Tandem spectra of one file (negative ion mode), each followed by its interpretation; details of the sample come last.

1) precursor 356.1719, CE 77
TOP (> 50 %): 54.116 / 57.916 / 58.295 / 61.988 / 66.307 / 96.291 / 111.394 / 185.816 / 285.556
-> Tentative composition C17H26NO7-. This scan alone may not settle the call. Much of the strong signal is not assigned to this ion. Eluted at 2.5 min.

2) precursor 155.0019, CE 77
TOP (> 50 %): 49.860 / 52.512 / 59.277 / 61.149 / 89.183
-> Tentative composition C3H7O5S-. This scan alone may not settle the call. Much of the strong signal is not assigned to this ion. Eluted at 2.5 min.

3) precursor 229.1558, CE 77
TOP (> 50 %): 229.156 [precursor]
HIGH (20–50 %): 72.212 / 116.072 [C5H10NO2-] / 185.166 [C10H21N2O-] / 194.667 / 216.650
-> Likely formula C11H22N2O3 ([M-H]-, ion C11H21N2O3-). Likely class: Carboxylic acids and derivatives. (p = 1.00). Eluted at 2.5 min.
Ranked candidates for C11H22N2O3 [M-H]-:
- Leucylvaline, CC(C)CC(N)C(=O)NC(C(=O)O)C(C)C (27%)
- H-Ile-Val-OH, CCC(C)C(N)C(=O)NC(C(=O)O)C(C)C (12%)
- something else (61%)

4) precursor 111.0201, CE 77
TOP (> 50 %): 41.999 [CNO-] / 111.020 [precursor]
MID (5–20 %): 43.309 / 51.212 / 53.222 / 57.647 / 72.473 / 95.189
-> The ion is C4H3N2O2-. This scan alone may not settle the call. (p = 0.98). Eluted at 2.5 min.

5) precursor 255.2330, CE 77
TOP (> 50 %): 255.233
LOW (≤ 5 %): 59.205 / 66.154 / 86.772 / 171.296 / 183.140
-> The ion is C16H31O2-. This scan alone may not settle the call. Eluted at 2.5 min.

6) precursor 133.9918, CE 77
TOP (> 50 %): 80.965 [HO3S-]
HIGH (20–50 %): 133.992 [precursor]
MID (5–20 %): 79.957
-> Likely 2-cyanoethanesulfonic acid, N#CCCS(=O)(=O)O (C3H5NO3S, [M-H]-). Likely class: Organic sulfonic acids and derivatives. (p = 0.78). Eluted at 2.5 min.
Ranked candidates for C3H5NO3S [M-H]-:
- 2-cyanoethanesulfonic acid, N#CCCS(=O)(=O)O (78%)
- something else (22%)

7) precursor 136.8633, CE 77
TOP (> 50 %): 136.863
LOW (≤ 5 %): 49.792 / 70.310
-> Reads as inorganic or metal-containing ion. This scan alone may not settle the call. (p = 0.77) The spectrum may be mixed. Eluted at 2.6 min.

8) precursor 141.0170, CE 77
TOP (> 50 %): 59.014 [C2H3O2-]
-> Tentative composition C4H6NaO4-. This ion alone may not settle the call. (p = 0.88). Eluted at 2.6 min.

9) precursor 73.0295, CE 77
TOP (> 50 %): 73.030 [precursor]
LOW (≤ 5 %): 44.998 [CHO2-] / 49.020
-> The ion is C3H5O2-. This scan alone may not settle the call. (p = 0.98). Eluted at 2.6 min.
Ranked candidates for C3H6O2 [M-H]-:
- propionate, CCC(=O)O (9%)
- Hydroxyacetone, CC(=O)CO (4%)
- Methyl acetate, COC(C)=O (3%)
- something else (84%)

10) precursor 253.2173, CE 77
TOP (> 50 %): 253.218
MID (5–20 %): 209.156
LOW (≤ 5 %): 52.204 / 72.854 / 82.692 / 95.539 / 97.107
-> The ion is C16H29O2-. This scan alone may not settle the call. Eluted at 2.6 min.

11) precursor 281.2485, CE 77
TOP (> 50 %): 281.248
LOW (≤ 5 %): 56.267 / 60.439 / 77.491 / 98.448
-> The ion is C18H33O2-. This scan alone may not settle the call. Eluted at 2.6 min.

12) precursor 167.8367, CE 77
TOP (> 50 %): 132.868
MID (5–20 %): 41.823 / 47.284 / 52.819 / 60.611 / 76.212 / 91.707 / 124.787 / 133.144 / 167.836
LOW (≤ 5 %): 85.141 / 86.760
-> Reads as inorganic or metal-containing ion. This scan alone may not settle the call. (p = 0.78). Eluted at 2.6 min.

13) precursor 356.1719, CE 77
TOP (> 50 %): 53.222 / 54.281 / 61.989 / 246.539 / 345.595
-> Tentative composition C17H26NO7-. This scan alone may not settle the call. Much of the strong signal is not assigned to this ion. Eluted at 2.6 min.

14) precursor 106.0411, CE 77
TOP (> 50 %): 106.041 [precursor]
HIGH (20–50 %): 41.015 / 65.015 [C3HN2-]
-> Likely formula C5H5N3 ([M-H]-, ion C5H4N3-). (p = 0.89). Eluted at 2.6 min.
Ranked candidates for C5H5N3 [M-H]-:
- 5-ethynyl-1H-imidazol-2-amine, C#Cc1cnc(N)[nH]1 (11%)
- CC(CC#N)=NC#N (in silico) (4%)
- something else (85%)

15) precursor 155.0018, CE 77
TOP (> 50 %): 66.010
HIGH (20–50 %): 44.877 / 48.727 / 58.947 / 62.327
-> Tentative composition C3H7O5S-. This scan alone may not settle the call. Much of the strong signal is not assigned to this ion. Eluted at 2.6 min.

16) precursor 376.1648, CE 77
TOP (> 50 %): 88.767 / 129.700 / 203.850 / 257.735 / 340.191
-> The ion is C16H27ClN3O5-. This ion alone may not settle the call. Much of the strong signal is not assigned to this ion. Eluted at 2.6 min.

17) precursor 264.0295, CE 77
TOP (> 50 %): 79.957 / 95.952
HIGH (20–50 %): 96.960 [HO4S- hydrogen sulfate] / 264.030 [precursor]
MID (5–20 %): 95.027 / 234.794
-> Likely Avibactam, NC(=O)C1CCC2CN1C(=O)N2OS(=O)(=O)O (C7H11N3O6S, [M-H]-). (p = 0.80). Eluted at 2.6 min.
Ranked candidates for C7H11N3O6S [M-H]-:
- Avibactam, NC(=O)C1CCC2CN1C(=O)N2OS(=O)(=O)O (80%)
- something else (20%)

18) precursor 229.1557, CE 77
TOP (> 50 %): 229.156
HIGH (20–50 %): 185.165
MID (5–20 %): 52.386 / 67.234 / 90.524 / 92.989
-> The ion is C11H21N2O3-. This scan alone may not settle the call. Eluted at 2.6 min.

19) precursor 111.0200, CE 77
TOP (> 50 %): 41.999 [CNO-] / 111.020 [precursor]
MID (5–20 %): 46.424 / 52.680 / 59.617 / 70.879 / 94.555 / 95.786 / 99.681
-> The ion is C4H3N2O2-. This scan alone may not settle the call. (p = 0.98). Eluted at 2.6 min.

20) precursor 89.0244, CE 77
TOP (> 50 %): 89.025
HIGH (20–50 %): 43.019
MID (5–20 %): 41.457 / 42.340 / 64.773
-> The ion is C3H5O3-. This scan alone may not settle the call. Eluted at 2.6 min.

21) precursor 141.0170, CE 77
TOP (> 50 %): 59.014 [C2H3O2-]
-> The ion is C4H6NaO4-. This ion alone may not settle the call. (p = 0.93). Eluted at 2.6 min.

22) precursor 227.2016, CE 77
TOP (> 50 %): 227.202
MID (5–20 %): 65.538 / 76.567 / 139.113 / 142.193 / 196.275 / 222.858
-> The ion is C14H27O2-. This scan alone may not settle the call. Eluted at 2.6 min.

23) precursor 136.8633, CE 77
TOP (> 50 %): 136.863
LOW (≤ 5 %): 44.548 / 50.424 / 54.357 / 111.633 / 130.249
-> Reads as inorganic or metal-containing ion. This scan alone may not settle the call. (p = 0.78). Eluted at 2.6 min.

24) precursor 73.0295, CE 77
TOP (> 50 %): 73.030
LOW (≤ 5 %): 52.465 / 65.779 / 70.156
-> The ion is C3H5O2-. This scan alone may not settle the call. Eluted at 2.6 min.

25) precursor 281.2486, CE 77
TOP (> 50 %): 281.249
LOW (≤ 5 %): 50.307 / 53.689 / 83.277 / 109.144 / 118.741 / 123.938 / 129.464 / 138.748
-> The ion is C18H33O2-. This scan alone may not settle the call. Eluted at 2.6 min.

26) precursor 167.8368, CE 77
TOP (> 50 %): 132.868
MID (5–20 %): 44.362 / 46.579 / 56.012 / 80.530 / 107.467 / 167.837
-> Reads as inorganic or metal-containing ion. This scan alone may not settle the call. (p = 0.78). Eluted at 2.6 min.

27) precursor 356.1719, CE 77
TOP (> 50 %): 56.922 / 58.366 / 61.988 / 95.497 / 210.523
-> Tentative composition C17H26NO7-. This scan alone may not settle the call. Much of the strong signal is not assigned to this ion. Eluted at 2.6 min.

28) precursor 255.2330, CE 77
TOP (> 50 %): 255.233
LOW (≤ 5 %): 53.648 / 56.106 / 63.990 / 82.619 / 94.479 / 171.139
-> The ion is C16H31O2-. This scan alone may not settle the call. Eluted at 2.7 min.

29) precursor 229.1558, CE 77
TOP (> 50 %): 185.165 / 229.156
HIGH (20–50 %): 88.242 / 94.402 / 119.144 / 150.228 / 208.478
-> The ion is C11H21N2O3-. This scan alone may not settle the call. Eluted at 2.7 min.

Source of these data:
Acquired on: Thermo Orbitrap Exploris 240
Preparation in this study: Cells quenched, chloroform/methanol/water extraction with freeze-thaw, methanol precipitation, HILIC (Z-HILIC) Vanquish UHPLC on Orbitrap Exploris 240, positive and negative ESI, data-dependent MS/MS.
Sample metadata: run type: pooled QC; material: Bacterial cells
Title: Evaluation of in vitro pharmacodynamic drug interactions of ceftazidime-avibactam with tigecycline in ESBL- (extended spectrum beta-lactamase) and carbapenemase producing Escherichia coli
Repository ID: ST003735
